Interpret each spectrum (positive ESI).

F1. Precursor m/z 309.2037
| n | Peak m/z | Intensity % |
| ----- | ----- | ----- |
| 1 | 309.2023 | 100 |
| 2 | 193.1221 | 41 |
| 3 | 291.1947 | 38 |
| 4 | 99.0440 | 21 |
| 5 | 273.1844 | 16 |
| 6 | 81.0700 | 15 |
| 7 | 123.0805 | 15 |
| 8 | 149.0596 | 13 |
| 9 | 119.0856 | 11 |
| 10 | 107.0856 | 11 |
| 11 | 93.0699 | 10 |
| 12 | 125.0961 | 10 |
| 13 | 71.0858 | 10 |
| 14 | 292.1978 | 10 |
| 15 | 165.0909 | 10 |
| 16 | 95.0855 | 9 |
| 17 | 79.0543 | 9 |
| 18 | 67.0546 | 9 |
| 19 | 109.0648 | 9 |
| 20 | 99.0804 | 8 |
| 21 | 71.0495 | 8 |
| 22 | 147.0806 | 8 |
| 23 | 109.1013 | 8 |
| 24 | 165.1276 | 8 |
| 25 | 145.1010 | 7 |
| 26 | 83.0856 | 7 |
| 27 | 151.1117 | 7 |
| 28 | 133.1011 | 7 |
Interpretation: Mass differences fit H2O to 291.1947, 2 H2O to 273.1844. Tentative formulas, best first: C18H29O4+ (96% of fragment height); C16H30NaO4+ (87% of fragment height). If C18H29O4+: assigned ions: 291.1947 C18H27O3+, 273.1844 C18H25O2+, 193.1221 C12H17O2+, 165.1276 C11H17O+, 165.0909 C10H13O2+, 151.1117 C10H15O+, 149.0596 C9H9O2+, 147.0806 C10H11O+, 145.1010 C11H13+, 133.1011 C10H13+, 125.0961 C8H13O+, 123.0805 C8H11O+, 119.0856 C9H11+, 109.1013 C8H13+, 109.0648 C7H9O+, 107.0856 C8H11+, 99.0804 C6H11O+, 99.0440 C5H7O2+, 95.0855 C7H11+, 93.0699 C7H9+, 83.0856 C6H11+, 81.0700 C6H9+, 79.0543 C6H7+, 71.0858 C5H11+, 71.0495 C4H7O+, 67.0546 C5H7+. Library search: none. Observed at 3.3 min.

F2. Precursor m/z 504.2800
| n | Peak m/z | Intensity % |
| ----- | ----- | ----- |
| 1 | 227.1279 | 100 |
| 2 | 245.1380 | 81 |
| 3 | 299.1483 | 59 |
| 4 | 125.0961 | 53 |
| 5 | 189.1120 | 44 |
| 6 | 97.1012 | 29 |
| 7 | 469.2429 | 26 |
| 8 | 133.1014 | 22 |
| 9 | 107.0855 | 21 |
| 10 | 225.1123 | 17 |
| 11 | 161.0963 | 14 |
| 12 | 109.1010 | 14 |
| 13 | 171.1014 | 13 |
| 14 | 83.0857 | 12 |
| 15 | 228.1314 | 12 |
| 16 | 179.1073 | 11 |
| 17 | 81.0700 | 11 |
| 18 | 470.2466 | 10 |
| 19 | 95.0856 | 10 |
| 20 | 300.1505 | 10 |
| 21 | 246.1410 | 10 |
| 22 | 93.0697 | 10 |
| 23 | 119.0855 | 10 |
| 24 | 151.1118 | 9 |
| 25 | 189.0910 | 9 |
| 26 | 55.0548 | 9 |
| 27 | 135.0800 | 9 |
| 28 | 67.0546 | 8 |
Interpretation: Mass differences fit H2O + NH3 to 469.2429. By mass alone: 133.1014 C10H13+, 119.0855 C9H11+, 109.1010 C8H13+, 107.0855 C8H11+, 97.1012 C7H13+, 95.0856 C7H11+, 93.0697 C7H9+, 83.0857 C6H11+, 81.0700 C6H9+, 67.0546 C5H7+, 55.0548 C4H7+. Tentative formulas, best first: C24H42NO10+ (90% of fragment height). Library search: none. Observed at 3.2 min.

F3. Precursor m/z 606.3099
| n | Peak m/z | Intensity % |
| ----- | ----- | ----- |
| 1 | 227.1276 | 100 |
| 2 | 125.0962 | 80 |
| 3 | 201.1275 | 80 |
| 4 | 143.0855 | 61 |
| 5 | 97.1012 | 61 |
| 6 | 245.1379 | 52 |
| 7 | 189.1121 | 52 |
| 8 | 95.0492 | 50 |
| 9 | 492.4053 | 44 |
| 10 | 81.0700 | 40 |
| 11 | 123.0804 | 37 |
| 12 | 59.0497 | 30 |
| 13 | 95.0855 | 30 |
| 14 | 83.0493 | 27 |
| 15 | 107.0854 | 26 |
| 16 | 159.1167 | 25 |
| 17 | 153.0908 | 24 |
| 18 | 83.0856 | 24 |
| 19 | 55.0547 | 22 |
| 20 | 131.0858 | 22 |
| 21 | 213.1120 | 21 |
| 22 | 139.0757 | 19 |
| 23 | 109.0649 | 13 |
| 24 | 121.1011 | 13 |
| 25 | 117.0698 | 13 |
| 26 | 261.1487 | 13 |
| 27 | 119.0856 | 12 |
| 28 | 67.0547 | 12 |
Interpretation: By mass alone: 159.1167 C12H15+, 143.0855 C11H11+, 131.0858 C10H11+, 121.1011 C9H13+, 119.0856 C9H11+, 117.0698 C9H9+, 107.0854 C8H11+, 97.1012 C7H13+, 95.0855 C7H11+, 83.0856 C6H11+, 81.0700 C6H9+, 67.0547 C5H7+, 59.0497 C3H7O+, 55.0547 C4H7+. Tentative formulas, best first: C28H48NO13+ (95% of fragment height); C32H48NO8S+ (95% of fragment height). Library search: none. Observed at 3.2 min.

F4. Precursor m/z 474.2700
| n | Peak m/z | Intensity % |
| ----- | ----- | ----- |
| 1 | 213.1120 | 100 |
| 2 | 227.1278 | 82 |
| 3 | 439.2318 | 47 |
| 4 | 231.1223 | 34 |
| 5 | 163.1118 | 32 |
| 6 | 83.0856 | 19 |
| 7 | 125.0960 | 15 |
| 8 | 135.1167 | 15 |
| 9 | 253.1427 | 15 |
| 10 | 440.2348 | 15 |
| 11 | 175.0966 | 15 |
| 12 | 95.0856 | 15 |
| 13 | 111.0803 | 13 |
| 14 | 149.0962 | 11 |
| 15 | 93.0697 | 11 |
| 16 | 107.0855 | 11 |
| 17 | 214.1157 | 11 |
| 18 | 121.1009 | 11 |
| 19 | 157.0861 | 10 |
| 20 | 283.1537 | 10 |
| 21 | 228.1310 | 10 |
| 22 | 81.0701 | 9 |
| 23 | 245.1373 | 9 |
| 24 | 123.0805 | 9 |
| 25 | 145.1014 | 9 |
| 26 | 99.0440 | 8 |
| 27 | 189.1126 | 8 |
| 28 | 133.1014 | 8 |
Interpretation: Mass differences fit H2O + NH3 to 439.2318. By mass alone: 145.1014 C11H13+, 135.1167 C10H15+, 133.1014 C10H13+, 121.1009 C9H13+, 107.0855 C8H11+, 95.0856 C7H11+, 93.0697 C7H9+, 83.0856 C6H11+, 81.0701 C6H9+. Tentative formulas, best first: C23H40NO9+ (92% of fragment height). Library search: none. Observed at 3.2 min.

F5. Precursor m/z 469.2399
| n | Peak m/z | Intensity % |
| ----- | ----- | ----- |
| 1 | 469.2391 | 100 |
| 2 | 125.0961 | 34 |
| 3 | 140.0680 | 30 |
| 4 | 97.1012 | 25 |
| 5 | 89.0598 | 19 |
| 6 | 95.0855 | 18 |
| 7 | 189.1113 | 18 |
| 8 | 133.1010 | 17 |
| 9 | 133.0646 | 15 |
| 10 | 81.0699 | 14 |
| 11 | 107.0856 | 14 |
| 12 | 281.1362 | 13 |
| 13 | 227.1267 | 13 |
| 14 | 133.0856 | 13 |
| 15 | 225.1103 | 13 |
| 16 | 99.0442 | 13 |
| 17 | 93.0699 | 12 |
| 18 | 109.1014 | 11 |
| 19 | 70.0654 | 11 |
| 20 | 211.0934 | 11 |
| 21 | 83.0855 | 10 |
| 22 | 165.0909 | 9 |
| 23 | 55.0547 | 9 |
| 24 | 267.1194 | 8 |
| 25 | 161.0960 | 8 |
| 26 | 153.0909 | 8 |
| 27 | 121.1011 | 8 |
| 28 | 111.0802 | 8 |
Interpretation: By mass alone: 133.1010 C10H13+, 121.1011 C9H13+, 109.1014 C8H13+, 107.0856 C8H11+, 97.1012 C7H13+, 95.0855 C7H11+, 93.0699 C7H9+, 89.0598 C4H9O2+, 83.0855 C6H11+, 81.0699 C6H9+, 70.0654 C4H8N+, 55.0547 C4H7+. Commonly read as 89.0598 (polyethylene glycol unit), 70.0654 (proline immonium), though other structures fit. Formula: undetermined. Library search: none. Observed at 3.2 min.

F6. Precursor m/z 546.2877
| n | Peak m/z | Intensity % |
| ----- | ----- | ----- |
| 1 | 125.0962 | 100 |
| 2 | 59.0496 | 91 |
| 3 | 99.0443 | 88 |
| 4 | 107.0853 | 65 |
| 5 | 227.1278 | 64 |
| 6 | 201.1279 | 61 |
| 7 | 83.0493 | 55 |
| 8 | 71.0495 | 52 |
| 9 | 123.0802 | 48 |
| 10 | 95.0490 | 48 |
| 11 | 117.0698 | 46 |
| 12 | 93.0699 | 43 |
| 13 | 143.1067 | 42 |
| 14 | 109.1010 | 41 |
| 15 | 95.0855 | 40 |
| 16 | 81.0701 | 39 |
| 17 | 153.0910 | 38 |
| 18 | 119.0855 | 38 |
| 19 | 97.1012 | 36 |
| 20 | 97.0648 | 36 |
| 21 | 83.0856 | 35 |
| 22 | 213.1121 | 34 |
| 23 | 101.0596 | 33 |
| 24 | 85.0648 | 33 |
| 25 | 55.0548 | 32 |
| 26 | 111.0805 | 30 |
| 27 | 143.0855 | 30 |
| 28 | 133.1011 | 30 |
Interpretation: By mass alone: 143.0855 C11H11+, 133.1011 C10H13+, 119.0855 C9H11+, 117.0698 C9H9+, 109.1010 C8H13+, 107.0853 C8H11+, 97.1012 C7H13+, 95.0855 C7H11+, 93.0699 C7H9+, 83.0856 C6H11+, 81.0701 C6H9+, 59.0496 C3H7O+, 55.0548 C4H7+. Tentative formulas, best first: C26H44NO11+ (100% of fragment height). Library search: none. Observed at 3.2 min.

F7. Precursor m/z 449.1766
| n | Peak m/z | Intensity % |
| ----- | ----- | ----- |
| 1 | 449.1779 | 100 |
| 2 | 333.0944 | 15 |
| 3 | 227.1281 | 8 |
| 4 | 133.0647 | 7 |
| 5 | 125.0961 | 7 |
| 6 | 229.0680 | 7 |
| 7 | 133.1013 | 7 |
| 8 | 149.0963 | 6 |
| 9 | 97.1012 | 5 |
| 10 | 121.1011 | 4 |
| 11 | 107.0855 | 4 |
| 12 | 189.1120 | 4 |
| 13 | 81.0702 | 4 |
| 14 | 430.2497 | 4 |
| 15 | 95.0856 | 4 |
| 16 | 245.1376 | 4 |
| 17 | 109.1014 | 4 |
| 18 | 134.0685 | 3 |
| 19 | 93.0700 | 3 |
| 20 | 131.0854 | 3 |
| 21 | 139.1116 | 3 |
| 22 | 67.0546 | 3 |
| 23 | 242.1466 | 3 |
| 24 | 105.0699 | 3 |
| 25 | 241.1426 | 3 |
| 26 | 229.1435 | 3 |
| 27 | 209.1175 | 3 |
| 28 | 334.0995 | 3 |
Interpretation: Tentative composition C21H30NaO9+. Another ion of the same compound would help confirm this. Estimated probability 0.73. Observed at 3.2 min.
Annotated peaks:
  449.1779: C21H30NaO9+ (precursor)
  333.0944: C15H18NaO7+
  229.1435: C12H21O4+
  229.0680: C8H14NaO6+
  227.1281: C12H19O4+
  209.1175: C12H17O3+
  189.1120: C9H17O4+
  149.0963: C10H13O+
  139.1116: C9H15O+
  133.1013: C10H13+
  133.0647: C9H9O+
  131.0854: C10H11+
  125.0961: C8H13O+
  121.1011: C9H13+
  109.1014: C8H13+
  107.0855: C8H11+
  105.0699: C8H9+
  97.1012: C7H13+
  95.0856: C7H11+
  93.0700: C7H9+
  81.0702: C6H9+
  67.0546: C5H7+

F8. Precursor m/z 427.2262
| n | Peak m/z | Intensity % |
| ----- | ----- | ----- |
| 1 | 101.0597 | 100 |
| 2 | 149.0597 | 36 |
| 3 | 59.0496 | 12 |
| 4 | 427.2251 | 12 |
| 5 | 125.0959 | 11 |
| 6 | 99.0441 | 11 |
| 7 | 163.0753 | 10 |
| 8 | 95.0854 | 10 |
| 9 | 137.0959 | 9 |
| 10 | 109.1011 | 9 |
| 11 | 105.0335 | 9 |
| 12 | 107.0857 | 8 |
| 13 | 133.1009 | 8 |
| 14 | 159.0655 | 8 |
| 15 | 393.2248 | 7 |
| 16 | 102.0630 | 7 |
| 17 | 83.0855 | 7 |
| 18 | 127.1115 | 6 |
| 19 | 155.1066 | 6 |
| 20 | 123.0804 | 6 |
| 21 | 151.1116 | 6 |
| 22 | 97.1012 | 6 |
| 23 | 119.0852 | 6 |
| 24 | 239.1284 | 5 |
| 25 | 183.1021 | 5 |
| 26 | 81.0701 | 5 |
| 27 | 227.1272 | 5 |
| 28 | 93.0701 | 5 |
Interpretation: Tentative composition C20H36NaO8+. Another ion of the same compound would help confirm this. Estimated probability 0.60. Observed at 3.2 min.
Annotated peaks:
  427.2251: C20H36NaO8+ (precursor)
  239.1284: C13H19O4+
  227.1272: C12H19O4+
  183.1021: C10H15O3+
  163.0753: C10H11O2+
  159.0655: C7H11O4+
  155.1066: C9H15O2+
  151.1116: C10H15O+
  149.0597: C9H9O2+
  137.0959: C9H13O+
  133.1009: C10H13+
  127.1115: C8H15O+
  125.0959: C8H13O+
  123.0804: C8H11O+
  119.0852: C9H11+
  109.1011: C8H13+
  107.0857: C8H11+
  105.0335: C7H5O+
  101.0597: C5H9O2+
  99.0441: C5H7O2+
  97.1012: C7H13+
  95.0854: C7H11+
  93.0701: C7H9+
  83.0855: C6H11+
  81.0701: C6H9+
  59.0496: C3H7O+

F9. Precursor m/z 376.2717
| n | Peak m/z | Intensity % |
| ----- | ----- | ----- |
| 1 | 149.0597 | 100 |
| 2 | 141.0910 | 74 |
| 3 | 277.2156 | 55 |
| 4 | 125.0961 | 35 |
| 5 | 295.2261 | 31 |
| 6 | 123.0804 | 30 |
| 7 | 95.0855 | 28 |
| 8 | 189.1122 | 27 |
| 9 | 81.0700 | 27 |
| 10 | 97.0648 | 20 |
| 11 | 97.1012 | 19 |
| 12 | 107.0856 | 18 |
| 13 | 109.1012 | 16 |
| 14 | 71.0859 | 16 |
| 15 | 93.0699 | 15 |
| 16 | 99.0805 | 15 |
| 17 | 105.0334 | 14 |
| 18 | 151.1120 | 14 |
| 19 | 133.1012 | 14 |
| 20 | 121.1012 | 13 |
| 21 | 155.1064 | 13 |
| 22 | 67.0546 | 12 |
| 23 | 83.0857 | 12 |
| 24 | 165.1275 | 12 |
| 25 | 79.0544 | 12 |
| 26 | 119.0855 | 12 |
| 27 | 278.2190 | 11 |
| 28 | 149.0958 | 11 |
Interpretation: Ion C19H38NO6+, likely [M+NH4]+ of C19H34O6; structure open. Estimated probability 0.73. Observed at 3.3 min.
Annotated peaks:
  295.2261: C18H31O3+
  277.2156: C18H29O2+
  189.1122: C9H17O4+
  165.1275: C11H17O+
  155.1064: C9H15O2+
  151.1120: C10H15O+
  149.0958: C10H13O+
  149.0597: C9H9O2+
  141.0910: C8H13O2+
  133.1012: C10H13+
  125.0961: C8H13O+
  123.0804: C8H11O+
  121.1012: C9H13+
  119.0855: C9H11+
  109.1012: C8H13+
  107.0856: C8H11+
  105.0334: C7H5O+
  99.0805: C6H11O+
  97.1012: C7H13+
  97.0648: C6H9O+
  95.0855: C7H11+
  93.0699: C7H9+
  83.0857: C6H11+
  81.0700: C6H9+
  79.0544: C6H7+
  71.0859: C5H11+
  67.0546: C5H7+

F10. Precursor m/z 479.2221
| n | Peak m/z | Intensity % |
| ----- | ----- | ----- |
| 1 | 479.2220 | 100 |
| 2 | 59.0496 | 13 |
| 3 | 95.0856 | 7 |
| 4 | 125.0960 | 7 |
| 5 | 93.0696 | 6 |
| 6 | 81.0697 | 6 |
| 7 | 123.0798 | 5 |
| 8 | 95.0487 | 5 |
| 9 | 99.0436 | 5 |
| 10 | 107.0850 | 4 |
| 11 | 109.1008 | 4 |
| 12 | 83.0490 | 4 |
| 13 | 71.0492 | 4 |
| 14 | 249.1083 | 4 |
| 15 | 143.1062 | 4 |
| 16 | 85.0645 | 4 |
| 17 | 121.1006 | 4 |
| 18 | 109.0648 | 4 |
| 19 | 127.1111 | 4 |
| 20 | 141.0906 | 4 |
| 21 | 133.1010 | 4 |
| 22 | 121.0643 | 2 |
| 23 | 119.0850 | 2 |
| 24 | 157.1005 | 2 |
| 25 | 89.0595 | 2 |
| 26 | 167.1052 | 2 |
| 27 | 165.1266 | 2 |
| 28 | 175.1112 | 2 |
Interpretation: Tentative composition C23H36NaO9+. Another ion of the same compound would help confirm this. Estimated probability 0.68. Observed at 3.2 min.
Annotated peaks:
  479.2220: C23H36NaO9+ (precursor)
  249.1083: C12H18NaO4+
  175.1112: C12H15O+
  167.1052: C8H16NaO2+
  165.1266: C11H17O+
  157.1005: C12H13+
  143.1062: C8H15O2+
  141.0906: C8H13O2+
  133.1010: C10H13+
  127.1111: C8H15O+
  125.0960: C8H13O+
  123.0798: C8H11O+
  121.1006: C9H13+
  121.0643: C8H9O+
  119.0850: C9H11+
  109.1008: C8H13+
  109.0648: C7H9O+
  107.0850: C8H11+
  99.0436: C5H7O2+
  95.0856: C7H11+
  95.0487: C6H7O+
  93.0696: C7H9+
  89.0595: C4H9O2+
  85.0645: C5H9O+
  83.0490: C5H7O+
  81.0697: C6H9+
  71.0492: C4H7O+
  59.0496: C3H7O+

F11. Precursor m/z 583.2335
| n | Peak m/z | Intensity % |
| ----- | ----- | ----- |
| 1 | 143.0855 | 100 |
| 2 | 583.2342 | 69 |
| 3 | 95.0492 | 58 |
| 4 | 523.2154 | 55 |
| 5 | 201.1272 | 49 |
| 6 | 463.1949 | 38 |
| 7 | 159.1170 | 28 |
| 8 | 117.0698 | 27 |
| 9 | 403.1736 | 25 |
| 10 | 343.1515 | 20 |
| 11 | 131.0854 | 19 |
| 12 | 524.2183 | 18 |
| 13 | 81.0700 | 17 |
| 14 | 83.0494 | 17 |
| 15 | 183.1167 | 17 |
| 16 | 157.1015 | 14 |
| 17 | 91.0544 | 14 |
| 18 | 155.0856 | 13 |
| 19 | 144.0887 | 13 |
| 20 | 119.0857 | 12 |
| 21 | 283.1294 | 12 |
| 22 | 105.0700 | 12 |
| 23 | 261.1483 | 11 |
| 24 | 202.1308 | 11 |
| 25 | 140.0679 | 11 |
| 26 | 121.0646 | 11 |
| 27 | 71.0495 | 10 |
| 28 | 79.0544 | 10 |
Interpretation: Tentative composition C26H40NaO13+. Estimated probability 0.74. Observed at 3.2 min.
Annotated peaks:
  583.2342: C26H40NaO13+ (precursor)
  523.2154: C24H36NaO11+
  403.1736: C20H28NaO7+
  343.1515: C18H24NaO5+
  283.1294: C16H20NaO3+
  261.1483: C16H21O3+
  201.1272: C14H17O+
  183.1167: C14H15+
  159.1170: C12H15+
  157.1015: C12H13+
  155.0856: C12H11+
  143.0855: C11H11+
  131.0854: C10H11+
  121.0646: C8H9O+
  119.0857: C9H11+
  117.0698: C9H9+
  105.0700: C8H9+
  95.0492: C6H7O+
  91.0544: C7H7+
  83.0494: C5H7O+
  81.0700: C6H9+
  79.0544: C6H7+
  71.0495: C4H7O+

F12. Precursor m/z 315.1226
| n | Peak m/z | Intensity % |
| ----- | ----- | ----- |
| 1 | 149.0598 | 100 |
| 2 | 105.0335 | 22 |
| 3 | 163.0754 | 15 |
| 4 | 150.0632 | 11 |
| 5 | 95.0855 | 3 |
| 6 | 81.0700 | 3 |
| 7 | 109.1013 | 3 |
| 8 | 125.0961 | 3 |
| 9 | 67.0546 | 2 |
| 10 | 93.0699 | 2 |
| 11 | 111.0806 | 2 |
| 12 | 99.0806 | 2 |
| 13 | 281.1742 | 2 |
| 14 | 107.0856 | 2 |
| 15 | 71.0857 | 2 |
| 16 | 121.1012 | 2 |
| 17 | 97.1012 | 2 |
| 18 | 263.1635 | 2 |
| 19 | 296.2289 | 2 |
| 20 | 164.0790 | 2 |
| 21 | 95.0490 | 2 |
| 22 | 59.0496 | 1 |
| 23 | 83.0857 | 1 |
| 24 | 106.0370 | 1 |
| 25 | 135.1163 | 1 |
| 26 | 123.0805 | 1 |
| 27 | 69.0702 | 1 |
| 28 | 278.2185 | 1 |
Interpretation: [M+H]+ of C18H18O5, probably Diethylene glycol dibenzoate, O=C(OCCOCCOC(=O)c1ccccc1)c1ccccc1. Estimated probability 0.81. Observed at 3.2 min.
Annotated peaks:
  163.0754: C10H11O2+
  149.0598: C9H9O2+ (piece *CCOC(=O)c1ccccc1)
  105.0335: C7H5O+ benzoyl
Candidates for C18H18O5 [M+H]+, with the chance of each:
  0.81 Diethylene glycol dibenzoate, O=C(OCCOCCOC(=O)c1ccccc1)c1ccccc1
  0.19 none of these

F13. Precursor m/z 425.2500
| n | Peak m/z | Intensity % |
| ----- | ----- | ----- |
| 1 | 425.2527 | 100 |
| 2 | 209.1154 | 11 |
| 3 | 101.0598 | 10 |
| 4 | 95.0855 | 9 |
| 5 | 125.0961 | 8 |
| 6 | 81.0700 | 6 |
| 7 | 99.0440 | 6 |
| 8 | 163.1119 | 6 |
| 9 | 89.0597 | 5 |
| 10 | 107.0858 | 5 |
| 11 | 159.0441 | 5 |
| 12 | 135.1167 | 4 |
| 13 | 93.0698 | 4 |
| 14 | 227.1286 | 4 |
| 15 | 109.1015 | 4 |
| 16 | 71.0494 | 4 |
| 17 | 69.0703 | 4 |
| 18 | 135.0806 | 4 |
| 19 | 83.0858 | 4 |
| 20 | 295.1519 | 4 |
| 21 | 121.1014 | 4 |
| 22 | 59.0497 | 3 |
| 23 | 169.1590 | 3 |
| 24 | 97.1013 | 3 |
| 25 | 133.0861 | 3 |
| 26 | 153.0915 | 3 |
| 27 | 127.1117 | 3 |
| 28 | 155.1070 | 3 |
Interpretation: Ion C21H38NaO7+, likely [M+Na]+ of C21H38O7; structure open. A better scan would help confirm this. Estimated probability 0.71. Observed at 3.2 min.
Annotated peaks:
  425.2527: C21H38NaO7+ (precursor)
  295.1519: C14H24NaO5+
  227.1286: C12H19O4+
  209.1154: C10H18NaO3+
  169.1590: C11H21O+
  163.1119: C11H15O+
  159.0441: C10H7O2+
  155.1070: C9H15O2+
  153.0915: C9H13O2+
  135.1167: C10H15+
  135.0806: C9H11O+
  133.0861: C6H13O3+
  127.1117: C8H15O+
  125.0961: C8H13O+
  121.1014: C9H13+
  109.1015: C8H13+
  107.0858: C8H11+
  101.0598: C5H9O2+
  99.0440: C5H7O2+
  97.1013: C7H13+
  95.0855: C7H11+
  93.0698: C7H9+
  89.0597: C4H9O2+
  83.0858: C6H11+
  81.0700: C6H9+
  71.0494: C4H7O+
  69.0703: C5H9+
  59.0497: C3H7O+

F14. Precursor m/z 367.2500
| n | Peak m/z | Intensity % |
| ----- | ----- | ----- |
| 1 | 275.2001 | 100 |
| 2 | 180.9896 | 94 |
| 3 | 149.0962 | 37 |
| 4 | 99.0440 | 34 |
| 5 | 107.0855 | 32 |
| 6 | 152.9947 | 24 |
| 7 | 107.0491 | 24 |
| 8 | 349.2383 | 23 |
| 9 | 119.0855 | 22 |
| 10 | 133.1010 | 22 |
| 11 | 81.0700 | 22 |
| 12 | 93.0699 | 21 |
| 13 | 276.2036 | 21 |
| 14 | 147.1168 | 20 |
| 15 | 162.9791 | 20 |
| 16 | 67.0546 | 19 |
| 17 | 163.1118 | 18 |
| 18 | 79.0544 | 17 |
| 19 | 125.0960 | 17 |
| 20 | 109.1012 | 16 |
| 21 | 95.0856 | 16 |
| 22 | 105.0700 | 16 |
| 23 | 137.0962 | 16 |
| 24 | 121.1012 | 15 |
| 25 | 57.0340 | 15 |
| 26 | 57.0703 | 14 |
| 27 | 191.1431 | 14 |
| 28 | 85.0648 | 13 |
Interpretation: A weak lead: MG 18:4;O, C21H34O5, [M+H]+. Estimated probability 0.68. Observed at 3.3 min.
Annotated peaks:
  349.2383: C21H33O4+
  275.2001: C18H27O2+
  191.1431: C13H19O+
  163.1118: C11H15O+
  149.0962: C10H13O+
  147.1168: C11H15+
  137.0962: C9H13O+
  133.1010: C10H13+
  125.0960: C8H13O+
  121.1012: C9H13+
  119.0855: C9H11+
  109.1012: C8H13+
  107.0855: C8H11+
  107.0491: C7H7O+
  105.0700: C8H9+
  99.0440: C5H7O2+
  95.0856: C7H11+
  93.0699: C7H9+
  85.0648: C5H9O+
  81.0700: C6H9+
  79.0544: C6H7+
  67.0546: C5H7+
  57.0703: C4H9+
  57.0340: C3H5O+

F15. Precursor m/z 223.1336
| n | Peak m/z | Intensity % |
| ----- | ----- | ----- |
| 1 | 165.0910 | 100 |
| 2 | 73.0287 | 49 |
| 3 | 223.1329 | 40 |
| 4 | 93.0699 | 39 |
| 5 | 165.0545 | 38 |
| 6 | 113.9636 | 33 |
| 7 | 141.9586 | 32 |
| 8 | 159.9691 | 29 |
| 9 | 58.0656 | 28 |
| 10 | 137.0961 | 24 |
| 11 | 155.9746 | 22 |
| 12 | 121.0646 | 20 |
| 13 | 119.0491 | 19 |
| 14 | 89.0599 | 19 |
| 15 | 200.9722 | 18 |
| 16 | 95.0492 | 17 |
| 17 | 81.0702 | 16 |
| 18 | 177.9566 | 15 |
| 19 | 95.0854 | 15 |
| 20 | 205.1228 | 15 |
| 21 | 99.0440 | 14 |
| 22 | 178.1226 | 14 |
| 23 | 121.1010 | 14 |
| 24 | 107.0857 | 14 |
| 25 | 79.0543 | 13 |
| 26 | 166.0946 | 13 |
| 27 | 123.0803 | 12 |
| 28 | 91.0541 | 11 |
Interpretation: Ion C13H19O3+, likely [M+H]+ of C13H18O3; structure open. Estimated probability 0.85. Observed at 3.2 min.
Annotated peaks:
  223.1329: C13H19O3+ (precursor)
  205.1228: C13H17O2+
  165.0910: C10H13O2+
  165.0545: C9H9O3+
  137.0961: C9H13O+
  123.0803: C8H11O+
  121.1010: C9H13+
  121.0646: C8H9O+
  119.0491: C8H7O+
  107.0857: C8H11+
  99.0440: C5H7O2+
  95.0854: C7H11+
  95.0492: C6H7O+
  93.0699: C7H9+
  91.0541: C7H7+
  81.0702: C6H9+
  79.0543: C6H7+
  73.0287: C3H5O2+

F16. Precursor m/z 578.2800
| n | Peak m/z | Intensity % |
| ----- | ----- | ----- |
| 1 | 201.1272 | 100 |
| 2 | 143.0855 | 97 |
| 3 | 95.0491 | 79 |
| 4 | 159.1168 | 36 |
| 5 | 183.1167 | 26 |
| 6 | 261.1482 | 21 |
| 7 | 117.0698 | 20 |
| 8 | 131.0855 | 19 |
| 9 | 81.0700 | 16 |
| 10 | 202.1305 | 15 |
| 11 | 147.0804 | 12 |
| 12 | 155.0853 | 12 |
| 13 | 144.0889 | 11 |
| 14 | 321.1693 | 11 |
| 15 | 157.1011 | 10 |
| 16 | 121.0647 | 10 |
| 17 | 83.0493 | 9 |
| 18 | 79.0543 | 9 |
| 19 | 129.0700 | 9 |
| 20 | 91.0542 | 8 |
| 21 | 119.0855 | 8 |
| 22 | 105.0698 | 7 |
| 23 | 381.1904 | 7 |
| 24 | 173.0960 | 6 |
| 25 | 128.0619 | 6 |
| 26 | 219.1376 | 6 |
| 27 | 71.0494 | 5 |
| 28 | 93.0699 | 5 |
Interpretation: Ion C26H44NO13+, likely [M+NH4]+ of C26H40O13; structure open. Estimated probability 0.88. Observed at 3.2 min.
Annotated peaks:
  381.1904: C20H29O7+
  321.1693: C18H25O5+
  261.1482: C16H21O3+
  219.1376: C14H19O2+
  201.1272: C14H17O+
  183.1167: C14H15+
  173.0960: C12H13O+
  159.1168: C12H15+
  157.1011: C12H13+
  155.0853: C12H11+
  147.0804: C10H11O+
  143.0855: C11H11+
  131.0855: C10H11+
  129.0700: C10H9+
  121.0647: C8H9O+
  119.0855: C9H11+
  117.0698: C9H9+
  105.0698: C8H9+
  95.0491: C6H7O+
  93.0699: C7H9+
  91.0542: C7H7+
  83.0493: C5H7O+
  81.0700: C6H9+
  79.0543: C6H7+
  71.0494: C4H7O+

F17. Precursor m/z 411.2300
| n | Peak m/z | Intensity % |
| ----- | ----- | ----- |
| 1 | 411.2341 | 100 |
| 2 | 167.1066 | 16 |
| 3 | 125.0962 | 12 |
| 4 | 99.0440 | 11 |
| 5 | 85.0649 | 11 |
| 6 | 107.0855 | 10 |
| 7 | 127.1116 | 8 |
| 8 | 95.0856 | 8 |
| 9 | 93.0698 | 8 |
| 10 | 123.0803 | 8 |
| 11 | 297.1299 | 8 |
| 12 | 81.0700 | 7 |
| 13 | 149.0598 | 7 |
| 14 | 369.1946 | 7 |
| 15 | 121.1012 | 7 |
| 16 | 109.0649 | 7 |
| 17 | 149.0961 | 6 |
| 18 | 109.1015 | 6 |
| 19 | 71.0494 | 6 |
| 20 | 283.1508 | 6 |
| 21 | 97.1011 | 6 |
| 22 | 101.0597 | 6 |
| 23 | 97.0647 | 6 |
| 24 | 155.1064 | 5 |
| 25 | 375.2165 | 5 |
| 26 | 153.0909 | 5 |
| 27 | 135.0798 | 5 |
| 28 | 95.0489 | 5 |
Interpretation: By mass alone: 121.1012 C9H13+, 109.1015 C8H13+, 107.0855 C8H11+, 97.1011 C7H13+, 95.0856 C7H11+, 93.0698 C7H9+, 81.0700 C6H9+. Tentative formulas, best first: C21H35N2O4S+ (100% of fragment height). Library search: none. Observed at 3.2 min.

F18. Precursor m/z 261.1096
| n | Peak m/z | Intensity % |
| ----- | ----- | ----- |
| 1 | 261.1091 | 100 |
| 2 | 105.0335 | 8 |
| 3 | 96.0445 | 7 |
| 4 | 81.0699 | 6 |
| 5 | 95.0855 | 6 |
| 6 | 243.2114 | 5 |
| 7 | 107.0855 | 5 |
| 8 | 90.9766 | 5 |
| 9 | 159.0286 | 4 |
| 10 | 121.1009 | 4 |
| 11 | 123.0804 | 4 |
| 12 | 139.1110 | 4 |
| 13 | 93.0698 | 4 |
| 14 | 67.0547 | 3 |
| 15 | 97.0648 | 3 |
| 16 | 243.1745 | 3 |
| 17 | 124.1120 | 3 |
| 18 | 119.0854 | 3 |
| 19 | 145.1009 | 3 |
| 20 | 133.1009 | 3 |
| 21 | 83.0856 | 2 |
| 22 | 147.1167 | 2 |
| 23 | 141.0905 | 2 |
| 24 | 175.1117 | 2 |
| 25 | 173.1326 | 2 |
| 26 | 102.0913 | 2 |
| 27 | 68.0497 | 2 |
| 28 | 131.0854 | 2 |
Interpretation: Tentative composition C13H18NaO4+. Estimated probability 0.57. Observed at 3.3 min.
Annotated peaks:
  261.1091: C13H18NaO4+ (precursor)
  175.1117: C12H15O+
  147.1167: C11H15+
  145.1009: C11H13+
  141.0905: C8H13O2+
  139.1110: C9H15O+
  133.1009: C10H13+
  131.0854: C10H11+
  123.0804: C8H11O+
  121.1009: C9H13+
  119.0854: C9H11+
  107.0855: C8H11+
  105.0335: C7H5O+
  97.0648: C6H9O+
  95.0855: C7H11+
  93.0698: C7H9+
  83.0856: C6H11+
  81.0699: C6H9+
  67.0547: C5H7+

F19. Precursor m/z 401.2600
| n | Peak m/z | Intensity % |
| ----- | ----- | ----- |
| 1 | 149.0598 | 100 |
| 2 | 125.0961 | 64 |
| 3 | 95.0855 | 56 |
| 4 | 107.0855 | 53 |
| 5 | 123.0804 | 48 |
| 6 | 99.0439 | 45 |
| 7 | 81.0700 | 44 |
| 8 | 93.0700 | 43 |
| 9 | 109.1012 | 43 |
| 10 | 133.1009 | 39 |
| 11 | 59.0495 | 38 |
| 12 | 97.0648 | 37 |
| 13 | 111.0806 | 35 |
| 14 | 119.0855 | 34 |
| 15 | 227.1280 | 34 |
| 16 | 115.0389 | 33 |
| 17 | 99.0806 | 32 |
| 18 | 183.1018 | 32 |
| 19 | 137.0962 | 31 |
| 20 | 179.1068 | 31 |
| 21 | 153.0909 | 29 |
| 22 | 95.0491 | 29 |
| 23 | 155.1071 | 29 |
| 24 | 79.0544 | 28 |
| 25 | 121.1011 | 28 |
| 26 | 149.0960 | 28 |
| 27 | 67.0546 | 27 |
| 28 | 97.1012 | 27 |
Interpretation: By mass alone: 133.1009 C10H13+, 121.1011 C9H13+, 119.0855 C9H11+, 115.0389 C5H7O3+, 109.1012 C8H13+, 107.0855 C8H11+, 97.1012 C7H13+, 95.0855 C7H11+, 93.0700 C7H9+, 81.0700 C6H9+, 79.0544 C6H7+, 67.0546 C5H7+, 59.0495 C3H7O+. Formula: undetermined. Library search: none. Observed at 3.2 min.

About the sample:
Species: Homo sapiens
Instrument: Q Exactive
Study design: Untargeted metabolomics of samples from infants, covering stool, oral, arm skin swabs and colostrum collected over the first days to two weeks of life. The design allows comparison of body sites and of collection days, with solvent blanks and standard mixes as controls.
Material: oral cavity swab
Time: day 6
Extract: ethanol-water (9:1)
Method: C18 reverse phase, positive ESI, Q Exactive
Tags: SEED, untargeted metabolomics, fecal
